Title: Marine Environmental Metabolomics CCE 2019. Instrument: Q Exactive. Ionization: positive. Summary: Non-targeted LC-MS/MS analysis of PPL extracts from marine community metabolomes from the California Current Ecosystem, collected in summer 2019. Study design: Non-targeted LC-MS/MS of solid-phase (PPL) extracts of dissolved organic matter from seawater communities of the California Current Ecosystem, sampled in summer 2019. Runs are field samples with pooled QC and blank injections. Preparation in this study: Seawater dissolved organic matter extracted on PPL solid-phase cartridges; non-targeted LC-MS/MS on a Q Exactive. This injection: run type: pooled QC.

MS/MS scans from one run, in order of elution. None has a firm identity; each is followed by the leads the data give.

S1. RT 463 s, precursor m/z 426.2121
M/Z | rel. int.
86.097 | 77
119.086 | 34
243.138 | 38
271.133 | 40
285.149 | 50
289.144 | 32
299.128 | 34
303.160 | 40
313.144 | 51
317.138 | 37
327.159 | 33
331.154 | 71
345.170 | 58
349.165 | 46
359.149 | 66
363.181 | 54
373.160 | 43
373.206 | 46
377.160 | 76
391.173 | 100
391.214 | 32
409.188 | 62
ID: The ion is C21H32NO8+. (p = 1.00).
Assigned peaks: m/z 119.086 C9H11+; m/z 243.138 C16H19O2+ (loss of C5H13NO6); m/z 285.149 C18H21O3+ (loss of C3H11NO5); m/z 289.144 C17H21O4+ (loss of C4H11NO4); m/z 299.128 C18H19O4+ (loss of C3H13NO4); m/z 303.160 C18H23O4+ (loss of C3H9NO4); m/z 313.144 C19H21O4+ (loss of C2H11NO4); m/z 317.138 C18H21O5+ (loss of C3H11NO3); m/z 327.159 C20H23O4+ (loss of CH9NO4); m/z 331.154 C19H23O5+ (loss of C2H9NO3); m/z 345.170 C20H25O5+ (loss of CH7NO3); m/z 349.165 C19H25O6+ (loss of C2H7NO2); m/z 359.149 C20H23O6+ (loss of CH9NO2); m/z 363.181 C20H27O6+ (loss of CH5NO2); m/z 377.160 C20H25O7+ (loss of CH7NO); m/z 409.188 C21H29O8+ (loss of NH3)

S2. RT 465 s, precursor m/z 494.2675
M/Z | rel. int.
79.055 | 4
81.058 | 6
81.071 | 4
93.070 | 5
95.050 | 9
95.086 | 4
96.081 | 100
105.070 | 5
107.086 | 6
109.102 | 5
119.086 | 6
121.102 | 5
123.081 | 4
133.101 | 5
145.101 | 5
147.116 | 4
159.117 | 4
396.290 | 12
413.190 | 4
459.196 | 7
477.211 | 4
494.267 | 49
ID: Candidate ion formulas, none certain: C26H41NO6P+ (score 0.61, explains 87%). If right, neutral C26H40NO6P, [M+H]+. If C26H41NO6P+: fragment formulas: 413.190 C24H30O4P+, 396.290 C26H38NO2+, 159.117 C12H15+, 123.081 C8H11O+, 121.102 C9H13+, 119.086 C9H11+, 109.102 C8H13+, 107.086 C8H11+, 105.070 C8H9+, 96.081 C6H10N+, 95.086 C7H11+, 95.050 C6H7O+, 93.070 C7H9+, 81.071 C6H9+, 79.055 C6H7+.

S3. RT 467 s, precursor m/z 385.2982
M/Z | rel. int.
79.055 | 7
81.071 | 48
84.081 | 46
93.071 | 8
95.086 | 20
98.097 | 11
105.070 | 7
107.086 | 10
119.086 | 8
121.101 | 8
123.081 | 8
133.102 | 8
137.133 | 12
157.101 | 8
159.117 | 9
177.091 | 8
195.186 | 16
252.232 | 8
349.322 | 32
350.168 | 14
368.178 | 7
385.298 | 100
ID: Mass differences fit HCl to 349.322. By mass alone: 159.117 C12H15+, 137.133 C10H17+, 123.081 C8H11O+, 121.101 C9H13+, 119.086 C9H11+, 107.086 C8H11+, 105.070 C8H9+, 98.097 C6H12N+, 95.086 C7H11+, 93.071 C7H9+, 84.081 C5H10N+, 81.071 C6H9+, 79.055 C6H7+. Possible markers: 84.081 (lysine or pipecolate immonium).

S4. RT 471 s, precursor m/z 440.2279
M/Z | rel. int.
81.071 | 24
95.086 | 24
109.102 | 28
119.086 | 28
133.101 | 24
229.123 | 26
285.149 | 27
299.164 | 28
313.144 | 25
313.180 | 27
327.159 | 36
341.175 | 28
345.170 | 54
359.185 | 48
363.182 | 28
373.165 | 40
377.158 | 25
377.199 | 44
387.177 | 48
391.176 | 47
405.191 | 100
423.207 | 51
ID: C22H34NO8+; most likely C22H30O8 as [M+NH4]+. No structure assigned. (p = 0.96).
Assigned peaks: m/z 81.071 C6H9+; m/z 95.086 C7H11+; m/z 109.102 C8H13+; m/z 119.086 C9H11+; m/z 229.123 C15H17O2+; m/z 313.144 C19H21O4+ (loss of C3H13NO4); m/z 313.180 C20H25O3+ (loss of C2H9NO5); m/z 327.159 C20H23O4+ (loss of C2H11NO4); m/z 341.175 C21H25O4+ (loss of CH9NO4); m/z 345.170 C20H25O5+ (loss of C2H9NO3); m/z 363.182 C20H27O6+ (loss of C2H7NO2); m/z 373.165 C21H25O6+ (loss of CH9NO2); m/z 391.176 C21H27O7+ (loss of CH7NO)

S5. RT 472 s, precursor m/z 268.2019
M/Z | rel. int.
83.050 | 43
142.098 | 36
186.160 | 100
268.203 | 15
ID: Best ion formula, uncertain: C14H26N3O2+. (p = 0.88).
Assigned peaks: m/z 83.050 C5H7O+ (loss of C9H19N3O); m/z 142.098 C6H12N3O+ (loss of C8H14O); m/z 186.160 C9H20N3O+ (loss of C5H6O); m/z 268.203 C14H26N3O2+ precursor

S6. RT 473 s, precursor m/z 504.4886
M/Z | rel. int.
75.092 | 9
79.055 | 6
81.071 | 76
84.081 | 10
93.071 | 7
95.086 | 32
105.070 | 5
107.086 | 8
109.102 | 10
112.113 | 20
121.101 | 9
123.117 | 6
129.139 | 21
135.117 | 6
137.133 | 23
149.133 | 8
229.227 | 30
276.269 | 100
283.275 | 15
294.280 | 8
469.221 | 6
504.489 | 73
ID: Best ion formula, uncertain: C32H62N3O+. This ion alone may not settle the call. (p = 0.64).
Assigned peaks: m/z 75.092 C3H11N2+; m/z 79.055 C6H7+; m/z 81.071 C6H9+; m/z 84.081 C5H10N+; m/z 93.071 C7H9+; m/z 95.086 C7H11+; m/z 105.070 C8H9+; m/z 107.086 C8H11+; m/z 109.102 C8H13+; m/z 112.113 C7H14N+; m/z 121.101 C9H13+; m/z 123.117 C9H15+; m/z 129.139 C7H17N2+; m/z 135.117 C10H15+; m/z 137.133 C10H17+; m/z 149.133 C11H17+; m/z 229.227 C13H29N2O+; m/z 276.269 C19H34N+; m/z 283.275 C17H35N2O+; m/z 294.280 C19H36NO+; m/z 504.489 C32H62N3O+ precursor

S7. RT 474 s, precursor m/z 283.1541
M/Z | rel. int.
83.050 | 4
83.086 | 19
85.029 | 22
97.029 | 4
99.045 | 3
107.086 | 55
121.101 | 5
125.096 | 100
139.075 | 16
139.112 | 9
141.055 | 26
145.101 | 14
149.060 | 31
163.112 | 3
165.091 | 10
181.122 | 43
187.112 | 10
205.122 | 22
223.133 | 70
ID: C15H23O5+; most likely C15H22O5 as [M+H]+. No structure assigned. (p = 0.89).
Assigned peaks: m/z 83.050 C5H7O+; m/z 83.086 C6H11+; m/z 85.029 C4H5O2+ (loss of C11H18O3); m/z 107.086 C8H11+ (loss of C7H12O5); m/z 121.101 C9H13+ (loss of C6H10O5); m/z 125.096 C8H13O+ (loss of C7H10O4); m/z 139.075 C8H11O2+ (loss of C7H12O3); m/z 139.112 C9H15O+ (loss of C6H8O4); m/z 141.055 C7H9O3+ (loss of C8H14O2); m/z 149.060 C9H9O2+ (loss of C6H14O3); m/z 165.091 C10H13O2+ (loss of C5H10O3); m/z 181.122 C11H17O2+ (loss of C4H6O3); m/z 187.112 C13H15O+ (loss of C2H8O4); m/z 205.122 C13H17O2+ (loss of C2H6O3); m/z 223.133 C13H19O3+ (loss of C2H4O2)

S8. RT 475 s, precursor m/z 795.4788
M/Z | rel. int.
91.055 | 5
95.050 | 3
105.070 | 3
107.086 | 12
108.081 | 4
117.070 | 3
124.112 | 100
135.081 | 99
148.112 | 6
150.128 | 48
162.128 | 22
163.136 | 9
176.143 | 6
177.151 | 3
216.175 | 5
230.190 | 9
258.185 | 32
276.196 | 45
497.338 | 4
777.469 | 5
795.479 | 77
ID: By mass alone: 162.128 C11H16N+, 150.128 C10H16N+, 148.112 C10H14N+, 135.081 C9H11O+, 124.112 C8H14N+, 107.086 C8H11+, 91.055 C7H7+.

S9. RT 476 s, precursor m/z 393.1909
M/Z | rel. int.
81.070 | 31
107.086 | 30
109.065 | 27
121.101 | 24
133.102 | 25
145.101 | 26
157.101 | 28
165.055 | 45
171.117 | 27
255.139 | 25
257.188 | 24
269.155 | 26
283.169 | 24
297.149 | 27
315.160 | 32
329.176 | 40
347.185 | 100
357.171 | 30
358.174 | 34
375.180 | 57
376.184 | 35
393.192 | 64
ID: C21H29O7+; most likely C21H28O7 as [M+H]+. No structure assigned. (p = 0.73).
Assigned peaks: m/z 81.070 C6H9+; m/z 107.086 C8H11+; m/z 109.065 C7H9O+; m/z 121.101 C9H13+; m/z 157.101 C12H13+; m/z 165.055 C9H9O3+; m/z 171.117 C13H15+; m/z 255.139 C17H19O2+ (loss of C4H10O5); m/z 269.155 C18H21O2+ (loss of C3H8O5); m/z 297.149 C19H21O3+ (loss of C2H8O4); m/z 315.160 C19H23O4+ (loss of C2H6O3); m/z 329.176 C20H25O4+ (loss of CH2O2 + H2O); m/z 347.185 C20H27O5+ (loss of CH2O2); m/z 357.171 C21H25O5+ (loss of 2 H2O); m/z 393.192 C21H29O7+ precursor

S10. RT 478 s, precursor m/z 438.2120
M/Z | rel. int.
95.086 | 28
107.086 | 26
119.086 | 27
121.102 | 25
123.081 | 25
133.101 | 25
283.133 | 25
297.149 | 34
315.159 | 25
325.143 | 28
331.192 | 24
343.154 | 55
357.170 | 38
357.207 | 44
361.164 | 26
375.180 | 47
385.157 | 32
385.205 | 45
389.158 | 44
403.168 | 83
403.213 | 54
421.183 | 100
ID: C22H32NO8+; most likely C22H28O8 as [M+NH4]+. No structure assigned. (p = 0.91).
Assigned peaks: m/z 95.086 C7H11+; m/z 107.086 C8H11+; m/z 119.086 C9H11+; m/z 121.102 C9H13+; m/z 123.081 C8H11O+; m/z 297.149 C19H21O3+ (loss of C3H11NO5); m/z 315.159 C19H23O4+ (loss of C3H9NO4); m/z 325.143 C20H21O4+ (loss of C2H11NO4); m/z 331.192 C20H27O4+ (loss of C2H5NO4); m/z 343.154 C20H23O5+ (loss of C2H9NO3); m/z 357.170 C21H25O5+ (loss of CH7NO3)

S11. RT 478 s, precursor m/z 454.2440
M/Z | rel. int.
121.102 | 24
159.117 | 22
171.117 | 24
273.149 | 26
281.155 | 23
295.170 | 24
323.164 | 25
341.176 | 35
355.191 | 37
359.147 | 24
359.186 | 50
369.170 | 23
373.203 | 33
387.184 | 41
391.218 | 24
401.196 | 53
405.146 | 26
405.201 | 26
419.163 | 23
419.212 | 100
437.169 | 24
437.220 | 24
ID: C23H36NO8+; most likely C23H32O8 as [M+NH4]+. No structure assigned. (p = 0.96).
Assigned peaks: m/z 121.102 C9H13+; m/z 159.117 C12H15+; m/z 171.117 C13H15+; m/z 273.149 C17H21O3+ (loss of C6H15NO5); m/z 295.170 C20H23O2+ (loss of C3H13NO6); m/z 341.176 C21H25O4+ (loss of C2H11NO4); m/z 355.191 C22H27O4+ (loss of CH9NO4); m/z 359.186 C21H27O5+ (loss of C2H9NO3); m/z 369.170 C22H25O5+ (loss of CH11NO3); m/z 373.203 C22H29O5+ (loss of CH7NO3); m/z 401.196 C23H29O6+ (loss of 2 H2O + NH3)

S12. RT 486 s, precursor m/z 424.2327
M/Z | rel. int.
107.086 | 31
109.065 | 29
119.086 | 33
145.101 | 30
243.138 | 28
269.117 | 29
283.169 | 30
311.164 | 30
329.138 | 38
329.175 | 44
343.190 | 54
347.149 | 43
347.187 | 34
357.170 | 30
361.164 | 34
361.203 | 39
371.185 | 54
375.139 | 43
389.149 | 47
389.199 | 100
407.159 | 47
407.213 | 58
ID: C22H34NO7+; most likely C22H30O7 as [M+NH4]+. No structure assigned. (p = 0.92).
Assigned peaks: m/z 107.086 C8H11+; m/z 109.065 C7H9O+; m/z 119.086 C9H11+; m/z 243.138 C16H19O2+ (loss of C6H15NO5); m/z 283.169 C19H23O2+ (loss of C3H11NO5); m/z 329.138 C19H21O5+ (loss of C3H13NO2); m/z 329.175 C20H25O4+ (loss of C2H9NO3); m/z 343.190 C21H27O4+ (loss of CH7NO3); m/z 347.187 C20H27O5+ (loss of C2H7NO2); m/z 357.170 C21H25O5+ (loss of CH9NO2); m/z 361.203 C21H29O5+ (loss of CH5NO2)

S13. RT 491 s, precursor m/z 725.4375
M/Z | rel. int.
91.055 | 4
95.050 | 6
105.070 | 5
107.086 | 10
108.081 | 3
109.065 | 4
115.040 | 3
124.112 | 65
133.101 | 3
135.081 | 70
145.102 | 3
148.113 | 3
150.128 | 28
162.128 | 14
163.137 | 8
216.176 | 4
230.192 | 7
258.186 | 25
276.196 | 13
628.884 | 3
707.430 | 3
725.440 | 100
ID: Candidate ion formulas, none certain: C41H61N2O9+ (score 0.55, explains 95%). If right, neutral C41H60N2O9, [M+H]+. If C41H61N2O9+: fragment formulas: 276.196 C17H26NO2+, 258.186 C17H24NO+, 230.192 C16H24N+, 216.176 C15H22N+, 162.128 C11H16N+, 150.128 C10H16N+, 148.113 C10H14N+, 135.081 C9H11O+, 124.112 C8H14N+, 115.040 C5H7O3+, 109.065 C7H9O+, 108.081 C7H10N+, 107.086 C8H11+, 105.070 C8H9+, 95.050 C6H7O+, 91.055 C7H7+.

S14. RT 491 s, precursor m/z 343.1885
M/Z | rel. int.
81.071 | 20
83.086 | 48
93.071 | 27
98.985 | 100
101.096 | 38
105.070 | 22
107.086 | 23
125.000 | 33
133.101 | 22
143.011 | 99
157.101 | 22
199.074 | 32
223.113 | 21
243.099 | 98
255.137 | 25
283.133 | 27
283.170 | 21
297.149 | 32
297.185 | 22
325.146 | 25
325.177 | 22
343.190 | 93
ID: Tentatively bis(2-butoxyethyl) 2-hydroxyethyl phosphate, CCCCOCCOP(=O)(OCCO)OCCOCCCC or a related isomer (C14H31O7P, [M+H]+). (p = 0.51).
Assigned peaks: m/z 81.071 C6H9+; m/z 83.086 C6H11+; m/z 93.071 C7H9+; m/z 98.985 H4O4P+; m/z 101.096 C6H13O+; m/z 105.070 C8H9+; m/z 107.086 C8H11+; m/z 125.000 C2H6O4P+; m/z 143.011 C2H8O5P+; m/z 157.101 C12H13+ (loss of C2H19O7P); m/z 199.074 C6H16O5P+ (loss of C8H16O2); m/z 243.099 C8H20O6P+ (loss of C6H12O); m/z 255.137 C10H24O5P+ (loss of C4H8O2); m/z 343.190 C14H32O7P+ precursor
Possible structures for C14H31O7P [M+H]+ (probability): bis(2-butoxyethyl) 2-hydroxyethyl phosphate, CCCCOCCOP(=O)(OCCO)OCCOCCCC (0.23); something else (0.77)

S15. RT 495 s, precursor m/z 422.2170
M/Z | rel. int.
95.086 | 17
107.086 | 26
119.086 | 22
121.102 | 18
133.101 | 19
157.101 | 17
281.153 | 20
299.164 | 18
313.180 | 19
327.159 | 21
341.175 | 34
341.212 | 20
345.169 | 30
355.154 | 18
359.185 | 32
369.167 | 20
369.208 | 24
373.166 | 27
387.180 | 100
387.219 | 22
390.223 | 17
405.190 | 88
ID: C22H32NO7+; most likely C22H28O7 as [M+NH4]+. No structure assigned. (p = 0.92).
Assigned peaks: m/z 95.086 C7H11+; m/z 107.086 C8H11+; m/z 119.086 C9H11+; m/z 121.102 C9H13+; m/z 157.101 C12H13+; m/z 313.180 C20H25O3+ (loss of C2H7NO4); m/z 327.159 C20H23O4+ (loss of C2H9NO3); m/z 341.175 C21H25O4+ (loss of CH7NO3); m/z 355.154 C21H23O5+ (loss of CH9NO2); m/z 359.185 C21H27O5+ (loss of CH5NO2); m/z 373.166 C21H25O6+ (loss of CH7NO)

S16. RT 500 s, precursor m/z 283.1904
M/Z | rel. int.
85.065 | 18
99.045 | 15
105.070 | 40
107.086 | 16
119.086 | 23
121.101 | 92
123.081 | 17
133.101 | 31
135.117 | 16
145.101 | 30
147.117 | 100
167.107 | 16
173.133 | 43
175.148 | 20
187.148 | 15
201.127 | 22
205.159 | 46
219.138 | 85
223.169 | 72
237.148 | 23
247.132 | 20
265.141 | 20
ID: C16H27O4+; most likely C16H26O4 as [M+H]+. No structure assigned. (p = 0.81).
Assigned peaks: m/z 85.065 C5H9O+ (loss of C11H18O3); m/z 99.045 C5H7O2+ (loss of C11H20O2); m/z 105.070 C8H9+ (loss of C8H18O4); m/z 107.086 C8H11+ (loss of C8H16O4); m/z 119.086 C9H11+ (loss of C7H16O4); m/z 121.101 C9H13+ (loss of C7H14O4); m/z 123.081 C8H11O+ (loss of C8H16O3); m/z 135.117 C10H15+ (loss of C6H12O4); m/z 147.117 C11H15+ (loss of C5H12O4); m/z 167.107 C10H15O2+ (loss of C6H12O2); m/z 173.133 C13H17+ (loss of C3H10O4); m/z 175.148 C13H19+ (loss of C3H8O4); m/z 187.148 C14H19+ (loss of C2H8O4); m/z 201.127 C14H17O+ (loss of C2H10O3); m/z 205.159 C14H21O+ (loss of C2H6O3); m/z 219.138 C14H19O2+ (loss of C2H8O2); m/z 223.169 C14H23O2+ (loss of C2H4O2)

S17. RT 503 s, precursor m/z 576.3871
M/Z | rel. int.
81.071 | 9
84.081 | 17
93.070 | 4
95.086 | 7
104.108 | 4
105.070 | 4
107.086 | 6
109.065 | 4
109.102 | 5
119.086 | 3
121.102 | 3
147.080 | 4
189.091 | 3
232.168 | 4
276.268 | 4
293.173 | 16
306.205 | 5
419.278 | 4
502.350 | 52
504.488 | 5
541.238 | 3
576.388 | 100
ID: C31H55NNaO7+; most likely C31H55NO7 as [M+Na]+. No structure assigned. A better scan would help confirm this. (p = 0.83).
Assigned peaks: m/z 81.071 C6H9+; m/z 84.081 C5H10N+; m/z 93.070 C7H9+; m/z 95.086 C7H11+; m/z 104.108 C5H14NO+; m/z 105.070 C8H9+; m/z 107.086 C8H11+; m/z 109.065 C7H9O+; m/z 109.102 C8H13+; m/z 119.086 C9H11+; m/z 121.102 C9H13+; m/z 147.080 C10H11O+; m/z 232.168 C13H23NNaO+; m/z 293.173 C15H26NaO4+; m/z 306.205 C16H29NNaO3+; m/z 419.278 C23H40NaO5+ (loss of C8H15NO2); m/z 502.350 C28H49NNaO5+ (loss of C3H6O2); m/z 576.388 C31H55NNaO7+ precursor

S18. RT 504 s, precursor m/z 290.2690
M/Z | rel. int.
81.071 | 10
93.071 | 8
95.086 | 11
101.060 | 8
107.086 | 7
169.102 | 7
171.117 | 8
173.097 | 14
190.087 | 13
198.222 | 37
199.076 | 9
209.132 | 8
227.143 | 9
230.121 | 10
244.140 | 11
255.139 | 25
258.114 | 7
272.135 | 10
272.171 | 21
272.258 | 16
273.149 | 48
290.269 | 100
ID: C16H36NO3+; most likely C16H35NO3 as [M+H]+. No structure assigned.

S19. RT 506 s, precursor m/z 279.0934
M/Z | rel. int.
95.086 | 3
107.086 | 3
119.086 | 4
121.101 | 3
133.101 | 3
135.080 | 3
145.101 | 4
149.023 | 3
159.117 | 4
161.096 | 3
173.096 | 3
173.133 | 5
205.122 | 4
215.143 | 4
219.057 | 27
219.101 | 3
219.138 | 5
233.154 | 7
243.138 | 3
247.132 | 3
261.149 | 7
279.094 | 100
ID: The ion is C18H16OP+.

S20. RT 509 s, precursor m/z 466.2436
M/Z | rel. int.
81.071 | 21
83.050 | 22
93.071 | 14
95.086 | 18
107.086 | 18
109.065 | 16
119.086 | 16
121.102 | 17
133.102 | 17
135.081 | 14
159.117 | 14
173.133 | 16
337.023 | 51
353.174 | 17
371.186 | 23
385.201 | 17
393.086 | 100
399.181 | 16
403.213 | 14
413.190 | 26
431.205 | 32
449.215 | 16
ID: C24H36NO8+; most likely C24H32O8 as [M+NH4]+. No structure assigned. (p = 0.92).
Assigned peaks: m/z 81.071 C6H9+; m/z 83.050 C5H7O+; m/z 93.071 C7H9+; m/z 95.086 C7H11+; m/z 107.086 C8H11+; m/z 109.065 C7H9O+; m/z 119.086 C9H11+; m/z 121.102 C9H13+; m/z 135.081 C9H11O+; m/z 159.117 C12H15+; m/z 173.133 C13H17+; m/z 371.186 C22H27O5+ (loss of C2H9NO3); m/z 385.201 C23H29O5+ (loss of CH7NO3); m/z 399.181 C23H27O6+ (loss of CH9NO2); m/z 403.213 C23H31O6+ (loss of CH5NO2)

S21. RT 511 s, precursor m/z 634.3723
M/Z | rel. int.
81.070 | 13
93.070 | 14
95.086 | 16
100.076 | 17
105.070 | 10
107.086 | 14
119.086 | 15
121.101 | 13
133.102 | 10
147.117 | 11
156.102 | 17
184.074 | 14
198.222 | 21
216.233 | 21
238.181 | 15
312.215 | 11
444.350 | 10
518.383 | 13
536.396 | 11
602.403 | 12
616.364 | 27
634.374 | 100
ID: Mass differences fit H2O to 616.364, H3PO4 to 536.396. By mass alone: 156.102 C8H14NO2+, 147.117 C11H15+, 121.101 C9H13+, 119.086 C9H11+, 107.086 C8H11+, 105.070 C8H9+, 100.076 C5H10NO+, 95.086 C7H11+, 93.070 C7H9+, 81.070 C6H9+.

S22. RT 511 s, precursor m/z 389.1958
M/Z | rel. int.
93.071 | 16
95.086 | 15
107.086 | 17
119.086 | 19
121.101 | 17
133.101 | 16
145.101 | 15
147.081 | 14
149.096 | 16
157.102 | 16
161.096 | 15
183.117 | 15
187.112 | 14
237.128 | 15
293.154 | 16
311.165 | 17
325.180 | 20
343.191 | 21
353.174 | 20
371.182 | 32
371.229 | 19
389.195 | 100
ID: C22H29O6+; most likely C22H28O6 as [M+H]+. No structure assigned. (p = 0.85).
Assigned peaks: m/z 93.071 C7H9+; m/z 95.086 C7H11+; m/z 107.086 C8H11+; m/z 119.086 C9H11+; m/z 121.101 C9H13+; m/z 147.081 C10H11O+; m/z 149.096 C10H13O+; m/z 157.102 C12H13+; m/z 161.096 C11H13O+; m/z 183.117 C14H15+; m/z 187.112 C13H15O+; m/z 237.128 C17H17O+ (loss of C5H12O5); m/z 293.154 C20H21O2+ (loss of C2H8O4); m/z 311.165 C20H23O3+ (loss of C2H6O3); m/z 325.180 C21H25O3+ (loss of CH2O2 + H2O); m/z 343.191 C21H27O4+ (loss of CH2O2); m/z 389.195 C22H29O6+ precursor
Possible structures (probability): Quassin, COC1=CC(C)C2CC3OC(=O)CC4C(C)=C(OC)C(=O)C(C2(C)C1=O)C34C as [M+H]+ (0.16); COC1=CC(C)C2CC3OC(=O)C=C4C(C)C5OCOC5C(C43C)C2(C)C1=O as [M+H]+ (0.08); COC1=C(C)C2(O)CC(=O)OC3CC4C(C)CC(O)C(=O)C4(C)C(C)(C1=O)C32C as [M+H-H2O]+ (0.03); something else (0.73)
